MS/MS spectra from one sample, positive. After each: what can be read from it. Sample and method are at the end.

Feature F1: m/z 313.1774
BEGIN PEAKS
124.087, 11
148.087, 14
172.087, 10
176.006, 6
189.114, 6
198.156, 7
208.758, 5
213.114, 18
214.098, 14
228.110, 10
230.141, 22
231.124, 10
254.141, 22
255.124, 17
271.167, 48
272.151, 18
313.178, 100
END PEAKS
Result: Losses from the precursor: C2H2O to 271.167. Small ions: 172.087 C10H10N3+, 148.087 C8H10N3+, 124.087 C6H10N3+. RT = 826 s

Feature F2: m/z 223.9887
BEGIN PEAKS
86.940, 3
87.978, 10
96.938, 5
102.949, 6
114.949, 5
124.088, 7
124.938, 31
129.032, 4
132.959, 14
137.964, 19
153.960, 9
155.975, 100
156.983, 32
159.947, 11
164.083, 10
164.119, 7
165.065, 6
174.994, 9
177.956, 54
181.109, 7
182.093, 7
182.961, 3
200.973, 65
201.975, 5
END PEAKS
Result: Likely inorganic or metal-containing ion. Estimated probability 0.80. RT = 828 s

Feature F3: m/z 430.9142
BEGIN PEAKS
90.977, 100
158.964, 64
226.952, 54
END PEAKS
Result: Reads as salt cluster ion (C6H6O12Na7+). Estimated probability 0.84. RT = 829 s

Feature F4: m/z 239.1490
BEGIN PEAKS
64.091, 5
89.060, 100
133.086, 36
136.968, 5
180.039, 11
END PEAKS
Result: Tentatively pentaethylene glycol, OCCOCCOCCOCCOCCO (C10H22O6, [M+H]+). Estimated probability 0.67. RT = 825 s.
Chance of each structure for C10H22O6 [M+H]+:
pentaethylene glycol, OCCOCCOCCOCCOCCO 67%
not listed 33%
Annotated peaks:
m/z 133.086 C6H13O3+ (loss of C4H10O3)
m/z 89.060 C4H9O2+ (loss of C6H14O4)

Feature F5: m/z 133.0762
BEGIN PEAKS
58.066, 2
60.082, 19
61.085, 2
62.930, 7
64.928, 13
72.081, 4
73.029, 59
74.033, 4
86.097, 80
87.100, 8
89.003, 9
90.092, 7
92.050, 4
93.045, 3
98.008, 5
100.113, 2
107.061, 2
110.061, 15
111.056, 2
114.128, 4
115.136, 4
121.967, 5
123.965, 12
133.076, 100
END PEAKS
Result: The ion is C8H9N2+. This ion alone may not settle the call. Much of the strong signal is not assigned to this ion. RT = 829 s

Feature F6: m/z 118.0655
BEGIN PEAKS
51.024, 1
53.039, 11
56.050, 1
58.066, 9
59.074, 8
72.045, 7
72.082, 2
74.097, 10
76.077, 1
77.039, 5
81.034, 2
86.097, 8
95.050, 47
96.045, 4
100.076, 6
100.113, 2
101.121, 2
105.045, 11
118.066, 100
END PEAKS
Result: The ion is C8H8N+. RT = 826 s

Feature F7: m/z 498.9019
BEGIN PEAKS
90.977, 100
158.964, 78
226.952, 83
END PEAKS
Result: Reads as salt cluster ion (C7H3O10F6Na6+). Estimated probability 0.96. RT = 830 s

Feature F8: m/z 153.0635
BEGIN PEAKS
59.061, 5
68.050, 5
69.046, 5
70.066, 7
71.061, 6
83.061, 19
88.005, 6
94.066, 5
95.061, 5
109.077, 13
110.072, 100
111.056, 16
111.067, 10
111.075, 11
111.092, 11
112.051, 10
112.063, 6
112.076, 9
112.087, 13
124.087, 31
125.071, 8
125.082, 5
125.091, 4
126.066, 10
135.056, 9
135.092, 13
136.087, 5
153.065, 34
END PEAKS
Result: Small ions: 112.051 C4H6N3O+, 111.067 C4H7N4+, 111.056 C5H7N2O+, 83.061 C4H7N2+, 71.061 C3H7N2+, 70.066 C4H8N+. RT = 826 s

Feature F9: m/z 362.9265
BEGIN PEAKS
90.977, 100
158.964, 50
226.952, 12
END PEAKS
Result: Reads as salt cluster ion (C5H5O10Na6+). Estimated probability 0.94. RT = 830 s

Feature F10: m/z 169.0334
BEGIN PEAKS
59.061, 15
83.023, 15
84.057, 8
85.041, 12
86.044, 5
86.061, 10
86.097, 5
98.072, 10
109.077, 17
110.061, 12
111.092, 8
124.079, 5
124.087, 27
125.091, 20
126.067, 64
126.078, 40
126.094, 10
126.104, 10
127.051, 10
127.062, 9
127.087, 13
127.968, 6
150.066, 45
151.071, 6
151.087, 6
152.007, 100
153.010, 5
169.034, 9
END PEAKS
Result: Likely inorganic or metal-containing ion. A better scan would help confirm this. Estimated probability 0.78. RT = 826 s

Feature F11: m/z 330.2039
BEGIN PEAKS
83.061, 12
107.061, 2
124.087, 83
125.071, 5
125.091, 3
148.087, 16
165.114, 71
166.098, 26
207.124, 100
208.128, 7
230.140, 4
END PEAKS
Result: Small ions: 125.071 C6H9N2O+, 124.087 C6H10N3+, 83.061 C4H7N2+. RT = 832 s

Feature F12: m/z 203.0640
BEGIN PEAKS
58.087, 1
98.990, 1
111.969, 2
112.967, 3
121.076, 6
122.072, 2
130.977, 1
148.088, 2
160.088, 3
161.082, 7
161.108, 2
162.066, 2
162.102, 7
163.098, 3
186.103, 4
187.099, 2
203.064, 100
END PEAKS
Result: Unknown. RT = 825 s

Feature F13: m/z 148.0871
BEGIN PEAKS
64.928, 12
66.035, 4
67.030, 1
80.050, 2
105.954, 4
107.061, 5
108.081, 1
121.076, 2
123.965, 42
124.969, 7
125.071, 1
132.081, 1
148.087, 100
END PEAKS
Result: Ion formula probably C8H10N3+. RT = 831 s

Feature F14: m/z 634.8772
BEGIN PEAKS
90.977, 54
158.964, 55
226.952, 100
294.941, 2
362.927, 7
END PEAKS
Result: Likely inorganic or metal-containing ion. Estimated probability 0.80. RT = 832 s

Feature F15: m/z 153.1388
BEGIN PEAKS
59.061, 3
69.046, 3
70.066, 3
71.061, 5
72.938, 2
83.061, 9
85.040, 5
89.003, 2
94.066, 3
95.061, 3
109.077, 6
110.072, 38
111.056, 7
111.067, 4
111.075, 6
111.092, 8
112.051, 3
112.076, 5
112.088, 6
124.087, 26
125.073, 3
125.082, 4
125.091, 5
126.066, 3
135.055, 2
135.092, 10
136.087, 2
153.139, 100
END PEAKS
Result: The ion is C9H17N2+. A better scan would help confirm this. RT = 827 s

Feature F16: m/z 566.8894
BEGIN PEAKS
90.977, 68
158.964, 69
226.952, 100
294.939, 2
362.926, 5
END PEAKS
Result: Likely inorganic or metal-containing ion. Estimated probability 0.80. RT = 831 s

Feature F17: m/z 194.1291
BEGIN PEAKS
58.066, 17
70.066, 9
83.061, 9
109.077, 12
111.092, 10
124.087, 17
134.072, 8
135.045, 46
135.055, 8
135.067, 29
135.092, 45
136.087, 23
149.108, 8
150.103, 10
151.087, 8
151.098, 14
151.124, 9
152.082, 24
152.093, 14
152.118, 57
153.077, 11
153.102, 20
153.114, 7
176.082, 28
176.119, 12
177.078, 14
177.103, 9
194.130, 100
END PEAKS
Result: Ion formula probably C10H16N3O+. Estimated probability 0.52. RT = 828 s.
Annotated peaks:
m/z 194.130 C10H16N3O+ (precursor)
m/z 177.103 C10H13N2O+ (loss of NH3)
m/z 176.119 C10H14N3+ (loss of H2O)
m/z 153.102 C8H13N2O+ (loss of C2H3N)
m/z 152.118 C8H14N3+ (loss of C2H2O)
m/z 152.082 C7H10N3O+ (loss of C3H6)
m/z 151.124 C9H15N2+ (loss of HNCO)
m/z 151.087 C8H11N2O+ (loss of C2H5N)
m/z 150.103 C8H12N3+ (loss of C2H4O)
m/z 149.108 C9H13N2+ (loss of CH3NO)
m/z 136.087 C7H10N3+ (loss of C3H6O)
m/z 135.092 C8H11N2+ (loss of C2H5NO)
m/z 135.055 C7H7N2O+ (loss of C3H9N)
m/z 134.072 C7H8N3+ (loss of C3H8O)
m/z 124.087 C6H10N3+ (loss of C4H6O)
m/z 111.092 C6H11N2+ (loss of C4H5NO)
m/z 109.077 C6H9N2+ (loss of C4H7NO)
m/z 83.061 C4H7N2+ (loss of C6H9NO)
m/z 70.066 C4H8N+ (loss of C6H8N2O)
m/z 58.066 C3H8N+ (loss of C7H8N2O)

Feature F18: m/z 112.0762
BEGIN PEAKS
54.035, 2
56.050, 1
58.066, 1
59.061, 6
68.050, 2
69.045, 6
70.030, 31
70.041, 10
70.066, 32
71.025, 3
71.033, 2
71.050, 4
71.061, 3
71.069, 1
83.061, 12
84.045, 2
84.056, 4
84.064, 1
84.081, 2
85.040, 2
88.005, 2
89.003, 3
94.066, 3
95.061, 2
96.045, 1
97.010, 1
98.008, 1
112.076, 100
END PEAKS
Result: C6H10NO+; most likely C6H9NO as [M+H]+. No structure assigned. Estimated probability 0.79. RT = 826 s.
Annotated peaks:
m/z 112.076 C6H10NO+ (precursor)
m/z 96.045 C5H6NO+ (loss of CH4)
m/z 94.066 C6H8N+ (loss of H2O)
m/z 84.081 C5H10N+ (loss of CO)
m/z 84.045 C4H6NO+ (loss of C2H4)
m/z 71.050 C4H7O+ (loss of C2H3N)
m/z 70.066 C4H8N+ (loss of C2H2O)
m/z 70.030 C3H4NO+ (loss of C3H6)
m/z 68.050 C4H6N+ (loss of C2H4O)
m/z 54.035 C3H4N+ (loss of C3H6O)

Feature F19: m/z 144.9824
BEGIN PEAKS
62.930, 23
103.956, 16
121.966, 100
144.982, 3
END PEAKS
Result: Likely inorganic or metal-containing ion. Estimated probability 0.80. RT = 830 s

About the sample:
MS platform: Q Exactive
Sample: method: C18 RP UHPLC, Q Exactive, positive mode; run type: blank
Dataset: Lab Serum Samples 11122019
